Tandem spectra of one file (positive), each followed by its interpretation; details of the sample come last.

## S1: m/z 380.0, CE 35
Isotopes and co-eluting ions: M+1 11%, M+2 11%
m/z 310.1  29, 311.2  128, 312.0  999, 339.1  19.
Likely inorganic or metal-containing ion. This scan alone may not settle the call. Retention time: 2025 s.

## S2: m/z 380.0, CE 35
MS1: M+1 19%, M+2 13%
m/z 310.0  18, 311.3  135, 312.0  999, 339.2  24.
Likely inorganic or metal-containing ion. Retention time: 1994 s.

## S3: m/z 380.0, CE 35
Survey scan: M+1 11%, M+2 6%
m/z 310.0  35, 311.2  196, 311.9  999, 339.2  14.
Likely inorganic or metal-containing ion. Retention time: 2013 s.

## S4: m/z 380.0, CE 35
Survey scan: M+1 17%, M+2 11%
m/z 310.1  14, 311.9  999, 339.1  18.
Likely inorganic or metal-containing ion. This scan alone may not settle the call. Retention time: 2000 s.

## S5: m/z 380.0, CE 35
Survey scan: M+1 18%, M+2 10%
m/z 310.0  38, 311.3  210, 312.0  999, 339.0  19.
Likely inorganic or metal-containing ion. This scan alone may not settle the call. Retention time: 1992 s.

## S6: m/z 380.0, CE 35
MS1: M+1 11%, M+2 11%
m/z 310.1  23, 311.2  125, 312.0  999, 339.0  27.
Likely inorganic or metal-containing ion. This scan alone may not settle the call. Retention time: 2001 s.

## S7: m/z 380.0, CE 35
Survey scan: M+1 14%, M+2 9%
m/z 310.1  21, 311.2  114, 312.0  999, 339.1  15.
Likely inorganic or metal-containing ion. This scan alone may not settle the call. Retention time: 2021 s.

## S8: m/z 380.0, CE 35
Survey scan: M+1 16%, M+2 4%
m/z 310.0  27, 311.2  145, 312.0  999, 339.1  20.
Likely inorganic or metal-containing ion. Retention time: 2023 s.

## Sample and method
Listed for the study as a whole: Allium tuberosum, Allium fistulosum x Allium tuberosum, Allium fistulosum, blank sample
Acquired on: LTQ-FT (Thermo Fisher Scientific)
Sample: tissue: leaf; organism: Allium tuberosum; cultivar: Kinumidori
Project: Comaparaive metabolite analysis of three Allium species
